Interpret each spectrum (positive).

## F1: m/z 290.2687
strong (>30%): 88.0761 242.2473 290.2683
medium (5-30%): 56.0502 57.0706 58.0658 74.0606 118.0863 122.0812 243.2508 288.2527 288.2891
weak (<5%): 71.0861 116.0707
Likely formula C16H35NO3 ([M+H]+, ion C16H36NO3+). Class: Organonitrogen compounds. Confidence 0.86. RT 159 s.
Peak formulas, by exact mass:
  m/z 56.0502 C3H6N+
  m/z 57.0706 C4H9+
  m/z 58.0658 C3H8N+
  m/z 71.0861 C5H11+
  m/z 74.0606 C3H8NO+
  m/z 88.0761 C4H10NO+
  m/z 116.0707 C5H10NO2+ (C11H26O lost)
  m/z 118.0863 C5H12NO2+ (C11H24O lost)
  m/z 122.0812 C4H12NO3+ (C12H24 lost)
  m/z 242.2473 C15H32NO+ (CH4O2 lost)
  m/z 290.2683 C16H36NO3+ precursor
Candidates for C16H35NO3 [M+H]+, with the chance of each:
  N,N-bis(2-hydroxyethyl)dodecan-1-amine oxide, CCCCCCCCCCCC[N+]([O-])(CCO)CCO, p=0.49
  other, p=0.51

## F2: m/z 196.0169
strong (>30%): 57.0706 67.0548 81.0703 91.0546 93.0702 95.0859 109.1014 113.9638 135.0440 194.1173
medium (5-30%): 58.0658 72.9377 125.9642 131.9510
Low-mass fragments fit 91.0546 C7H7+. Often a marker: 91.0546 (benzyl or tropylium); isomers are possible. No confident formula. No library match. RT 159 s.

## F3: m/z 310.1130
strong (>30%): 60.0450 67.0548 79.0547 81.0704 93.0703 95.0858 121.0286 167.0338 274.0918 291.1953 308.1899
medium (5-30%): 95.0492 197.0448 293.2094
Tentatively N-acetylneuraminate, CC(=O)NC1C(O)CC(O)(C(=O)O)OC1C(O)C(O)CO or a related isomer (C11H19NO9, [M+H]+). Confidence 0.59. RT 159 s.
Peak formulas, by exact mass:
  m/z 60.0450 C2H6NO+
  m/z 67.0548 C5H7+
  m/z 79.0547 C6H7+
  m/z 81.0704 C6H9+
  m/z 93.0703 C7H9+
  m/z 95.0492 C6H7O+
  m/z 95.0858 C7H11+
  m/z 121.0286 C7H5O2+ (C4H15NO7 lost)
  m/z 167.0338 C8H7O4+ (C3H13NO5 lost)
  m/z 197.0448 C9H9O5+ (C2H11NO4 lost)
  m/z 274.0918 C11H16NO7+ (2 H2O lost)
Candidates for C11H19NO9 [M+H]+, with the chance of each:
  N-acetylneuraminate, CC(=O)NC1C(O)CC(O)(C(=O)O)OC1C(O)C(O)CO, p=0.27
  Aceneuramic acid, CC(=O)NC(C(O)CC(=O)C(=O)O)C(O)C(O)C(O)CO, p=0.21
  CC(=O)NC(C(O)C(O)CO)C1OC(O)(C(=O)O)CC1O, p=0.08
  CC(=O)NC1C(O)CC2(OC1C(O)C(O)CO)OC2(O)O, p=0.06
  CC(=O)NC1C(O)CC(O)(OC=O)OC1C(O)C(O)CO, p=0.03
  other, p=0.35

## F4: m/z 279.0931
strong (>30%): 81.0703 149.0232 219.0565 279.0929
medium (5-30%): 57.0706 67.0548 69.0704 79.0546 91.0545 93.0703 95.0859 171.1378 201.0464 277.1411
Losses from the precursor: C6H6 to 201.0464. Low-mass fragments fit 79.0546 C6H7+, 69.0704 C5H9+, 67.0548 C5H7+, 57.0706 C4H9+. No confident formula. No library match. RT 160 s.

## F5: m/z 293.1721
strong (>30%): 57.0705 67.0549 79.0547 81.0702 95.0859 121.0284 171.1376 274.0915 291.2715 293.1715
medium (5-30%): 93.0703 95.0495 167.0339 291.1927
Best ion formula, uncertain: C15H26NaO4+. This spectrum alone may not be enough to confirm it. Confidence 0.69. RT 160 s.
Peak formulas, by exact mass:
  m/z 57.0705 C4H9+
  m/z 67.0549 C5H7+
  m/z 79.0547 C6H7+
  m/z 81.0702 C6H9+
  m/z 93.0703 C7H9+
  m/z 95.0495 C6H7O+ (C9H19NaO3 lost)
  m/z 95.0859 C7H11+ (C8H15NaO4 lost)
  m/z 121.0284 C7H5O2+ (C8H21NaO2 lost)
  m/z 171.1376 C10H19O2+ (C5H7NaO2 lost)
  m/z 293.1715 C15H26NaO4+ precursor

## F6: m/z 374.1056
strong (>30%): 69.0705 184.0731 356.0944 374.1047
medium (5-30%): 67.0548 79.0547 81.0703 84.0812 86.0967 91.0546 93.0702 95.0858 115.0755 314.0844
Losses from the precursor: C2H4O2 to 314.0844. Ranked ion formulas (unconfirmed): C13H21NNaO10+ 0.69; C19H20NO5S+ 0.28. If right, neutral C13H21NO10, [M+Na]+. Under C13H21NNaO10+: main product ions: 356.0944 C13H19NNaO9+, 314.0844 C11H17NNaO8+, 115.0755 C6H11O2+, 95.0858 C7H11+, 93.0702 C7H9+, 91.0546 C7H7+, 86.0967 C5H12N+, 84.0812 C5H10N+, 81.0703 C6H9+, 79.0547 C6H7+, 69.0705 C5H9+, 67.0548 C5H7+. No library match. RT 160 s.

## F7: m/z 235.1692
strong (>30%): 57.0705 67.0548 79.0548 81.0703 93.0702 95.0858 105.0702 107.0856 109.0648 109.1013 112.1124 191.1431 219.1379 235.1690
Low-mass fragments fit 112.1124 C7H14N+, 109.1013 C8H13+, 107.0856 C8H11+, 105.0702 C8H9+, 95.0858 C7H11+, 93.0702 C7H9+, 81.0703 C6H9+, 79.0548 C6H7+, 67.0548 C5H7+, 57.0705 C4H9+. No confident formula. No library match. RT 160 s.

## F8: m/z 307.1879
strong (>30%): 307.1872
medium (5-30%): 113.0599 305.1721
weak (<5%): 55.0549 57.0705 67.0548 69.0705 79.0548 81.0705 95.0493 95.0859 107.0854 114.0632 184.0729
Low-mass fragments fit 107.0854 C8H11+, 95.0859 C7H11+, 81.0705 C6H9+, 79.0548 C6H7+, 69.0705 C5H9+, 67.0548 C5H7+, 57.0705 C4H9+, 55.0549 C4H7+. No confident formula. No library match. RT 161 s.

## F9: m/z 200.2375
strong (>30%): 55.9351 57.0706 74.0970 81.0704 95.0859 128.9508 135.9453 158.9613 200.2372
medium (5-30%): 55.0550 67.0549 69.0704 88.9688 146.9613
Best ion formula, uncertain: C13H30N+. Much of the strong signal is not assigned to this ion. RT 161 s.

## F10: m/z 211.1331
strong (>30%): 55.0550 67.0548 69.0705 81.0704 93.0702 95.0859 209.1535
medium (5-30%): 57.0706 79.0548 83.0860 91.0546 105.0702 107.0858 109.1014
Likely formula C12H18O3 ([M+H]+, ion C12H19O3+). Confidence 0.81. RT 162 s.
Peak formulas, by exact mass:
  m/z 55.0550 C4H7+ (C8H12O3 lost)
  m/z 57.0706 C4H9+ (C8H10O3 lost)
  m/z 67.0548 C5H7+ (C7H12O3 lost)
  m/z 69.0705 C5H9+ (C7H10O3 lost)
  m/z 79.0548 C6H7+ (C6H12O3 lost)
  m/z 81.0704 C6H9+ (C6H10O3 lost)
  m/z 83.0860 C6H11+ (C6H8O3 lost)
  m/z 91.0546 C7H7+ (C5H12O3 lost)
  m/z 93.0702 C7H9+ (C5H10O3 lost)
  m/z 95.0859 C7H11+ (C5H8O3 lost)
  m/z 105.0702 C8H9+ (C4H10O3 lost)
  m/z 107.0858 C8H11+ (C4H8O3 lost)
  m/z 109.1014 C8H13+ (C4H6O3 lost)
Candidates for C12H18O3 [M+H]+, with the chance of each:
  2-furan-octanoic acid, O=C(O)CCCCCCCc1ccco1, p=0.10
  other, p=0.90

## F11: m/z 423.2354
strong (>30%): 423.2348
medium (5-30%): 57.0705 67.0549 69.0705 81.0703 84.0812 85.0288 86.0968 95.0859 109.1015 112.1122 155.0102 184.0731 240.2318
Low-mass fragments fit 112.1122 C7H14N+, 109.1015 C8H13+, 95.0859 C7H11+, 86.0968 C5H12N+, 85.0288 C4H5O2+, 84.0812 C5H10N+, 81.0703 C6H9+, 69.0705 C5H9+, 67.0549 C5H7+, 57.0705 C4H9+. Often a marker: 84.0812 (lysine or pipecolate immonium); isomers are possible. No confident formula. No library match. RT 162 s.

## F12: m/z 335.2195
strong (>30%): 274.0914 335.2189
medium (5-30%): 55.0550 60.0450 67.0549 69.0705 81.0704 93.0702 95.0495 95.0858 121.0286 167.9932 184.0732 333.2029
Low-mass fragments fit 95.0858 C7H11+, 95.0495 C6H7O+, 93.0702 C7H9+, 81.0704 C6H9+, 69.0705 C5H9+, 67.0549 C5H7+, 60.0450 C2H6NO+, 55.0550 C4H7+. No confident formula. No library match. RT 162 s.

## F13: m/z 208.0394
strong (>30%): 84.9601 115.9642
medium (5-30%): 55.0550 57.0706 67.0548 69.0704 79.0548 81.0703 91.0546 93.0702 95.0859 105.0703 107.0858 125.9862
Low-mass fragments fit 69.0704 C5H9+, 67.0548 C5H7+, 57.0706 C4H9+, 55.0550 C4H7+. No confident formula. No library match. RT 162 s.

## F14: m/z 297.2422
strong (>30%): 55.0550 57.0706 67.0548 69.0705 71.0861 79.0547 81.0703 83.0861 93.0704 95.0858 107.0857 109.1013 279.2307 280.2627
Low-mass fragments fit 109.1013 C8H13+, 107.0857 C8H11+, 95.0858 C7H11+, 93.0704 C7H9+, 83.0861 C6H11+, 81.0703 C6H9+, 79.0547 C6H7+, 71.0861 C5H11+, 69.0705 C5H9+, 67.0548 C5H7+, 57.0706 C4H9+, 55.0550 C4H7+. No confident formula. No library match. RT 162 s.

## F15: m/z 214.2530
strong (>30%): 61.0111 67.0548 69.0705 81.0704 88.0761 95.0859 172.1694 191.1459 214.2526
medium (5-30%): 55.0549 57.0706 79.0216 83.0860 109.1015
Best ion formula, uncertain: C14H32N+. RT 163 s.

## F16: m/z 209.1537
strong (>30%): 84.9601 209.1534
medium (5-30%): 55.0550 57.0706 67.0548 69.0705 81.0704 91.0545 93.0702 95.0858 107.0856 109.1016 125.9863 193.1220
Ion formula C13H21O2+; adduct and structure open. Confidence 1.00. RT 163 s.
Peak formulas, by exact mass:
  m/z 55.0550 C4H7+ (C9H14O2 lost)
  m/z 57.0706 C4H9+ (C9H12O2 lost)
  m/z 67.0548 C5H7+ (C8H14O2 lost)
  m/z 69.0705 C5H9+ (C8H12O2 lost)
  m/z 81.0704 C6H9+ (C7H12O2 lost)
  m/z 91.0545 C7H7+ (C6H14O2 lost)
  m/z 93.0702 C7H9+ (C6H12O2 lost)
  m/z 95.0858 C7H11+ (C6H10O2 lost)
  m/z 107.0856 C8H11+ (C5H10O2 lost)
  m/z 109.1016 C8H13+ (C5H8O2 lost)
  m/z 193.1220 C12H17O2+ (CH4 lost)
  m/z 209.1534 C13H21O2+ precursor

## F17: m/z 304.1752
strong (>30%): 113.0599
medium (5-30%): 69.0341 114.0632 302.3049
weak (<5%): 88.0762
[M+NH4]+ of C14H22O6, probably C=C(C)C(=O)OCCOCCOCCOC(=O)C(=C)C. Class: Carboxylic acids and derivatives. Confidence 0.70. RT 163 s.
Peak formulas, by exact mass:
  m/z 69.0341 C4H5O+ (*C(=O)C(=C)C)
  m/z 113.0599 C6H9O2+ (*CCOC(=O)C(=C)C)
Candidates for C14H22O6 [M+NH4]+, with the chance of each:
  C=C(C)C(=O)OCCOCCOCCOC(=O)C(=C)C, p=0.70
  other, p=0.30

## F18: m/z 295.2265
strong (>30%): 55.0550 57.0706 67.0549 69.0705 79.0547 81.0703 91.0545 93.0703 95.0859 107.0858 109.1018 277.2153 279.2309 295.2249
Low-mass fragments fit 109.1018 C8H13+, 107.0858 C8H11+, 95.0859 C7H11+, 93.0703 C7H9+, 91.0545 C7H7+, 81.0703 C6H9+, 79.0547 C6H7+, 69.0705 C5H9+, 67.0549 C5H7+, 57.0706 C4H9+, 55.0550 C4H7+. Often a marker: 91.0545 (benzyl or tropylium); isomers are possible. No confident formula. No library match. RT 163 s.

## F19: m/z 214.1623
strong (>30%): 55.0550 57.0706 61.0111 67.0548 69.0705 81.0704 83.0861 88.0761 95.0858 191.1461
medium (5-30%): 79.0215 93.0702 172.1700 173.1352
Best ion formula, uncertain: C12H24NS+. This scan alone may not settle the call. Confidence 0.79. RT 163 s.
Peak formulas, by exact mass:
  m/z 55.0550 C4H7+ (C8H17NS lost)
  m/z 57.0706 C4H9+ (C8H15NS lost)
  m/z 61.0111 C2H5S+ (C10H19N lost)
  m/z 67.0548 C5H7+ (C7H17NS lost)
  m/z 69.0705 C5H9+ (C7H15NS lost)
  m/z 81.0704 C6H9+ (C6H15NS lost)
  m/z 83.0861 C6H11+ (C6H13NS lost)
  m/z 93.0702 C7H9+ (C5H15NS lost)
  m/z 95.0858 C7H11+ (C5H13NS lost)

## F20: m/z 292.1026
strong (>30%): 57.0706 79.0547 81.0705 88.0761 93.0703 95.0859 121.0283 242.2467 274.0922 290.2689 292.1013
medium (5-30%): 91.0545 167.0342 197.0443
Likely formula C11H17NO8 ([M+H]+, ion C11H18NO8+). Confidence 0.73. RT 163 s.
Peak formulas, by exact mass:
  m/z 57.0706 C4H9+
  m/z 79.0547 C6H7+
  m/z 81.0705 C6H9+
  m/z 88.0761 C4H10NO+
  m/z 91.0545 C7H7+
  m/z 93.0703 C7H9+ (C4H9NO8 lost)
  m/z 95.0859 C7H11+ (C4H7NO8 lost)
  m/z 121.0283 C7H5O2+ (C4H13NO6 lost)
  m/z 167.0342 C8H7O4+ (C3H11NO4 lost)
  m/z 197.0443 C9H9O5+ (C2H9NO3 lost)
  m/z 274.0922 C11H16NO7+ (H2O lost)
  m/z 292.1013 C11H18NO8+ precursor
Candidates, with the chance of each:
  5-N-Acetyl-2-deoxy-2,3-didehydro-neuraminic acid, CC(=O)NC1C(O)C=C(C(=O)O)OC1C(O)C(O)CO as [M+H]+, p=0.22
  N-acetylneuraminate, CC(=O)NC1C(O)CC(O)(C(=O)O)OC1C(O)C(O)CO as [M+H-H2O]+, p=0.18
  CC(=O)NC1C2CC(O)(OC1C(O)C(O)CO)C(=O)O2 as [M+H]+, p=0.10
  N-acetyl-2,7-anhydro-alpha-neuraminic acid, CC(=O)NC1C(O)CC2(C(=O)O)OC(C(O)CO)C1O2 as [M+H]+, p=0.04
  CC(=O)NC1C=C(C(=O)O)OC(C(O)C(O)CO)C1O as [M+H]+, p=0.04
  other, p=0.42

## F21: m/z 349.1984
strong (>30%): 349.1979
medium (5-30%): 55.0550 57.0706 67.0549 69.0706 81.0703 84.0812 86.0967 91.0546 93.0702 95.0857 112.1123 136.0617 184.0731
Low-mass fragments fit 112.1123 C7H14N+, 95.0857 C7H11+, 93.0702 C7H9+, 91.0546 C7H7+, 86.0967 C5H12N+, 84.0812 C5H10N+, 81.0703 C6H9+, 69.0706 C5H9+, 67.0549 C5H7+, 57.0706 C4H9+, 55.0550 C4H7+. Often a marker: 91.0546 (benzyl or tropylium), 84.0812 (lysine or pipecolate immonium); isomers are possible. No confident formula. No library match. RT 164 s.

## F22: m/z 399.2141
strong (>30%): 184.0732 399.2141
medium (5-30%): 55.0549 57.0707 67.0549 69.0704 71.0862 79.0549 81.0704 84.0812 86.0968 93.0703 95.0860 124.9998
Low-mass fragments fit 95.0860 C7H11+, 93.0703 C7H9+, 86.0968 C5H12N+, 84.0812 C5H10N+, 81.0704 C6H9+, 79.0549 C6H7+, 71.0862 C5H11+, 69.0704 C5H9+, 67.0549 C5H7+, 57.0707 C4H9+, 55.0549 C4H7+. Often a marker: 84.0812 (lysine or pipecolate immonium); isomers are possible. No confident formula. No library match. RT 164 s.

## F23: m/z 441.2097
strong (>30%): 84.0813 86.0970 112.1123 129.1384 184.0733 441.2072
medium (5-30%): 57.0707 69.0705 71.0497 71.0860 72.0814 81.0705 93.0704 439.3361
Low-mass fragments fit 129.1384 C7H17N2+, 112.1123 C7H14N+, 93.0704 C7H9+, 86.0970 C5H12N+, 84.0813 C5H10N+, 81.0705 C6H9+, 72.0814 C4H10N+, 71.0860 C5H11+, 71.0497 C4H7O+, 69.0705 C5H9+, 57.0707 C4H9+. Often a marker: 84.0813 (lysine or pipecolate immonium); isomers are possible. No confident formula. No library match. RT 164 s.

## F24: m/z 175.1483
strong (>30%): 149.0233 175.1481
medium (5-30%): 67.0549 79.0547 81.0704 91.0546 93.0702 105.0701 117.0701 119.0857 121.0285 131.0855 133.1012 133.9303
Best ion formula, uncertain: C13H19+. Confidence 0.54. RT 165 s.
Peak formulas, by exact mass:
  m/z 67.0549 C5H7+ (C8H12 lost)
  m/z 79.0547 C6H7+ (C7H12 lost)
  m/z 81.0704 C6H9+ (C7H10 lost)
  m/z 91.0546 C7H7+ (C6H12 lost)
  m/z 93.0702 C7H9+ (C6H10 lost)
  m/z 105.0701 C8H9+ (C5H10 lost)
  m/z 117.0701 C9H9+ (C4H10 lost)
  m/z 119.0857 C9H11+ (C4H8 lost)
  m/z 131.0855 C10H11+ (C3H8 lost)
  m/z 133.1012 C10H13+ (C3H6 lost)
  m/z 175.1481 C13H19+ precursor

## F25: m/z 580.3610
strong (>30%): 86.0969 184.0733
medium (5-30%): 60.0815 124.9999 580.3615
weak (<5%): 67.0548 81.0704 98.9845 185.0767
Likely formula C28H54NO9P ([M+H]+, ion C28H55NO9P+). Confidence 0.80. RT 165 s.
Peak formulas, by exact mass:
  m/z 60.0815 C3H10N+
  m/z 67.0548 C5H7+
  m/z 81.0704 C6H9+
  m/z 86.0969 C5H12N+
  m/z 98.9845 H4O4P+
  m/z 124.9999 C2H6O4P+
  m/z 184.0733 C5H15NO4P+
  m/z 580.3615 C28H55NO9P+ precursor

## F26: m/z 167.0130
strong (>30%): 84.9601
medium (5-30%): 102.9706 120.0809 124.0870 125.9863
Reads as inorganic or metal-containing ion. This scan alone may not settle the call. Confidence 0.78. RT 165 s.

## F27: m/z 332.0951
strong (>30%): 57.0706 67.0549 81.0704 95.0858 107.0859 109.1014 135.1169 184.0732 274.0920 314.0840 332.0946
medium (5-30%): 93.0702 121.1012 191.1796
Ranked ion formulas (unconfirmed): C11H19NNaO9+ 0.60; C17H18NO4S+ 0.39. If right, neutral C11H19NO9, [M+Na]+. Under C11H19NNaO9+: peaks explained: 314.0840 C11H17NNaO8+, 274.0920 C11H16NO7+, 121.1012 C9H13+, 109.1014 C8H13+, 107.0859 C8H11+, 95.0858 C7H11+, 93.0702 C7H9+, 81.0704 C6H9+, 67.0549 C5H7+, 57.0706 C4H9+. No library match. RT 166 s.

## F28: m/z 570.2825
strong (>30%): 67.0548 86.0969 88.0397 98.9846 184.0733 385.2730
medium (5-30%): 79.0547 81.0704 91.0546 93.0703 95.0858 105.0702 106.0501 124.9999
Probably LPS 22:6, C28H44NO9P, as [M+H]+. Confidence 0.83. RT 166 s.
Peak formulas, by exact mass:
  m/z 67.0548 C5H7+
  m/z 79.0547 C6H7+
  m/z 81.0704 C6H9+
  m/z 86.0969 C5H12N+
  m/z 88.0397 C3H6NO2+
  m/z 91.0546 C7H7+
  m/z 93.0703 C7H9+
  m/z 95.0858 C7H11+
  m/z 98.9846 H4O4P+
  m/z 105.0702 C8H9+
  m/z 106.0501 C3H8NO3+
  m/z 124.9999 C2H6O4P+
  m/z 184.0733 C5H15NO4P+

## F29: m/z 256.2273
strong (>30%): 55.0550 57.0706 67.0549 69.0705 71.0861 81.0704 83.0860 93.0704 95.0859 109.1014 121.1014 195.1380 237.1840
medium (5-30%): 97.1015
Likely formula C15H26O2 ([M+NH4]+, ion C15H30NO2+). Confidence 0.90. RT 166 s.
Peak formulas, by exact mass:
  m/z 55.0550 C4H7+
  m/z 57.0706 C4H9+ (C11H21NO2 lost)
  m/z 67.0549 C5H7+ (C10H23NO2 lost)
  m/z 69.0705 C5H9+ (C10H21NO2 lost)
  m/z 71.0861 C5H11+ (C10H19NO2 lost)
  m/z 81.0704 C6H9+ (C9H21NO2 lost)
  m/z 83.0860 C6H11+ (C9H19NO2 lost)
  m/z 93.0704 C7H9+ (C8H21NO2 lost)
  m/z 95.0859 C7H11+ (C8H19NO2 lost)
  m/z 97.1015 C7H13+ (C8H17NO2 lost)
  m/z 109.1014 C8H13+ (C7H17NO2 lost)
  m/z 121.1014 C9H13+ (C6H17NO2 lost)

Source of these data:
Mass spectrometer: Q Exactive
Run type: blank
Method: C8 column, positive mode, Q Exactive
Dataset: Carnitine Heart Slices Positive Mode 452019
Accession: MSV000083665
